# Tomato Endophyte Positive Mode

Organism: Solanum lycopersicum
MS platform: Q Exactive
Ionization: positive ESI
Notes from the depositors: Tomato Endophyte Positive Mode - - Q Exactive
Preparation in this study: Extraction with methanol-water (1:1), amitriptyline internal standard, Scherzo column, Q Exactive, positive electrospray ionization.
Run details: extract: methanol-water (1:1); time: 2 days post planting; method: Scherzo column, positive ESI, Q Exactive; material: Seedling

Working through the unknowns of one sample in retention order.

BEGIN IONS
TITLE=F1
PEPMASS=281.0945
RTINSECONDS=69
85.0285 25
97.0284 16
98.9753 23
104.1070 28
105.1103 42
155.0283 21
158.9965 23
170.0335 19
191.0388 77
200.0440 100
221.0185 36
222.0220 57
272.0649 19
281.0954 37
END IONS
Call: Ion formula probably C8H20NNaO6P+. What was isolated is the M+1 isotope of that ion.

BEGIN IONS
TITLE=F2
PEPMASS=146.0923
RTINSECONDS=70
72.0810 21 C4H10N+ (loss of CH2N2O2)
82.0652 25
84.0445 25 C4H6NO+ (loss of CH6N2O)
86.0317 10
86.0601 47 C4H8NO+ (loss of CH4N2O)
86.0965 12
87.0441 64 C4H7O2+ (loss of CH5N3)
100.0474 23
100.0756 100
104.0706 22 C4H10NO2+ (loss of CH2N2)
128.0706 12
128.0817 11 C5H10N3O+ (loss of H2O)
130.0499 15
146.0924 77 precursor
END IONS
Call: The ion is C5H12N3O2+. Confidence 1.00.

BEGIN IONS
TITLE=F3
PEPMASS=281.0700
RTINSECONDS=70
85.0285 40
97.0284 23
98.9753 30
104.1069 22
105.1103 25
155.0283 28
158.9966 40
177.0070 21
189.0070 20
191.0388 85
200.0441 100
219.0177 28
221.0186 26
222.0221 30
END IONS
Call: Reads as calcium adduct ion (CaC12H17O5+). Confidence 0.55.

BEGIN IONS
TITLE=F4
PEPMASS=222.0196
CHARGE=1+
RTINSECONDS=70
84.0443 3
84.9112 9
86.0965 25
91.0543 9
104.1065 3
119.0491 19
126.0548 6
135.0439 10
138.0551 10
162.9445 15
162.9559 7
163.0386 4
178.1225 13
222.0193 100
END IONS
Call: Ion formula probably C5H13KNO4S+. A better scan would help confirm this.

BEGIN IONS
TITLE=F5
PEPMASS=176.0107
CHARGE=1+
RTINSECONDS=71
70.0654 49
71.0688 6
112.0757 18
113.0790 4
116.0705 13
130.0977 4
132.0210 100 C6H7KN+ (loss of CO2)
159.0767 4
176.0108 25 precursor
END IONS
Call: Ion formula probably C7H7KNO2+. This ion alone may not settle the call. Confidence 0.66.

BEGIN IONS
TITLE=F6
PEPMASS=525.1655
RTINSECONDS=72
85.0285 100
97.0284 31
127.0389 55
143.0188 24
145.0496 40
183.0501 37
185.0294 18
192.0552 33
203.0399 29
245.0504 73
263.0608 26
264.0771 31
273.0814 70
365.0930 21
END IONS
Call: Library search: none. No formula scored well. Small ions: 85.0285 C4H5O2+.

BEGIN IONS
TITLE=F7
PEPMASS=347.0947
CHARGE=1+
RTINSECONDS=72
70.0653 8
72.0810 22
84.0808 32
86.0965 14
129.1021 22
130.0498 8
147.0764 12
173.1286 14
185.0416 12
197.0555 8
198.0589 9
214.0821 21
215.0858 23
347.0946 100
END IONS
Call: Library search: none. Ranked ion formulas (unconfirmed): C10H15N6O8+, score 0.15. Precursor loses C6H10O5 to 185.0416. Small ions: 147.0764 C5H11N2O3+, 130.0498 C5H8NO3+, 86.0965 C5H12N+, 84.0808 C5H10N+, 72.0810 C4H10N+, 70.0653 C4H8N+.

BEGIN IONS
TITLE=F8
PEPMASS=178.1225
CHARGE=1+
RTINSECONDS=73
91.0542 40 C7H7+ (loss of C4H9NO)
119.0491 79 C8H7O+ (loss of C3H9N)
178.1226 100 precursor
END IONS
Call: The ion is C11H16NO+. Confidence 1.00.
Structure candidates for C11H16NO [M]+, most likely first: trimethyl(phenacyl)azanium, C[N+](C)(C)CC(=O)c1ccccc1 (0.28); (2-formylphenyl)methyl-trimethylazanium, C[N+](C)(C)Cc1ccccc1C=O (0.18); [(E)-2-(4-hydroxyphenyl)ethenyl]-trimethylazanium, C[N+](C)(C)C=Cc1ccc(O)cc1 (0.13); trimethyl-(4-methylbenzoyl)azanium, Cc1ccc(C(=O)[N+](C)(C)C)cc1 (0.05); other (0.36)

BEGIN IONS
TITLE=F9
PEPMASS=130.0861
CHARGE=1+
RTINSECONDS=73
84.0445 43 C4H6NO+ (loss of C2H6O)
84.0808 100 C5H10N+ (loss of CH2O2)
130.0862 31 precursor
END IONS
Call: [M+H]+ of C6H11NO2; best candidate, uncertain: Pipecolic acid, O=C(O)C1CCCCN1. Class: Carboxylic acids and derivatives. Confidence 0.70.
Structure candidates for C6H11NO2 [M+H]+, most likely first: Pipecolic acid, O=C(O)C1CCCCN1 (0.70); other (0.30)

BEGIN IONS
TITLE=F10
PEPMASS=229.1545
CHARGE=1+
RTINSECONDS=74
70.0654 19 C4H8N+ (loss of C7H13NO3)
72.0810 2 C4H10N+ (loss of C7H11NO3)
83.0494 1
84.0808 1
114.0550 2 C5H8NO2+ (loss of C6H13NO)
114.0912 1 C6H12NO+ (loss of C5H9NO2)
116.0708 1
124.0757 3 C7H10NO+ (loss of C4H11NO2)
140.1072 1 C8H14NO+ (loss of C3H7NO2)
141.1107 2
142.0863 26 C7H12NO2+ (loss of C4H9NO)
170.0814 1 C8H12NO3+ (loss of C3H9N)
229.1547 100 precursor
END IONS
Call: [M]+ of C11H21N2O3; best candidate, uncertain: Tmap, CC(C(=O)N1CCCC1C(=O)[O-])[N+](C)(C)C. Class: Carboxylic acids and derivatives. Confidence 0.68.
Structure candidates for C11H20N2O3 [M]+, most likely first: Tmap, CC(C(=O)N1CCCC1C(=O)[O-])[N+](C)(C)C (0.68); other (0.32)

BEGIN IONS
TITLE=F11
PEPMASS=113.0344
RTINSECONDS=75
70.0290 32 C3H4NO+ (loss of HNCO)
84.0808 2
95.0239 3 C4H3N2O+ (loss of H2O)
96.0079 26 C4H2NO2+ (loss of NH3)
113.0345 100 precursor
END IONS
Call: [M+H]+ of C4H4N2O2, probably Uracil, O=c1cc[nH]c(=O)[nH]1. Class: Diazines. Confidence 0.80.
Structure candidates for C4H4N2O2 [M+H]+, most likely first: Uracil, O=c1cc[nH]c(=O)[nH]1 (0.80); other (0.20)

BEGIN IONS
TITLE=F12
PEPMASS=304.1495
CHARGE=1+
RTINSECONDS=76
70.0654 6 C4H8N+
86.0601 8 C4H8NO+
102.0549 5 C4H8NO2+
114.0549 37 C5H8NO2+ (*CN1CCC1C(=O)O)
124.0757 4 C7H10NO+ (loss of C5H12N2O5)
141.1022 10 C7H13N2O+ (loss of C5H9NO5)
142.0863 6 C7H12NO2+ (loss of C5H10N2O4)
157.0972 5 C7H13N2O2+ (loss of C5H9NO4)
185.0921 100 C8H13N2O3+ (loss of C4H9NO3)
186.0762 4 C8H12NO4+ (*C(CCN1CCC1C(=O)O)C(=O)O)
196.1082 4
240.1342 4 C11H18N3O3+ (loss of CH2O2 + H2O)
286.1392 42 C12H20N3O5+ (loss of H2O)
304.1490 5 precursor
END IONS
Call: [M+H]+ of C12H21N3O6, probably Nicotianamine, NC(CCNC(CCN1CCC1C(=O)O)C(=O)O)C(=O)O. Class: Carboxylic acids and derivatives. Confidence 0.75.
Structure candidates for C12H21N3O6 [M+H]+, most likely first: Nicotianamine, NC(CCNC(CCN1CCC1C(=O)O)C(=O)O)C(=O)O (0.75); other (0.25)

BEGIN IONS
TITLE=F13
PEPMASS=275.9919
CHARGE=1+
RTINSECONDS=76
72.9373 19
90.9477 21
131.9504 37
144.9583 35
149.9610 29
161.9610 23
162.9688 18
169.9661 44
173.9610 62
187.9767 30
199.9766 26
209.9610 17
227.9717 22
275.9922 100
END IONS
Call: Likely inorganic or metal-containing ion. Confidence 0.80.

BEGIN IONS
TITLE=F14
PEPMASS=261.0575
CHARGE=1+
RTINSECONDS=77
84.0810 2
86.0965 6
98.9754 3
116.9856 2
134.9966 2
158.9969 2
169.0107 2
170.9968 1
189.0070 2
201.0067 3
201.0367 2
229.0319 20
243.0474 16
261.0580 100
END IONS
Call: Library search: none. No formula scored well. Precursor loses H2O to 243.0474, CH4O to 229.0319.

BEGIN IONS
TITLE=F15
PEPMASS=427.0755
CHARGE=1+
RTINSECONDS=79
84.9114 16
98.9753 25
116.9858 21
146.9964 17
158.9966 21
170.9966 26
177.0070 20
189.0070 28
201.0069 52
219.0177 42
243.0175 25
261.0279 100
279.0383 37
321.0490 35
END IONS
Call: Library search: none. Ranked ion formulas (unconfirmed): C11H25O13P2+, score 0.13.
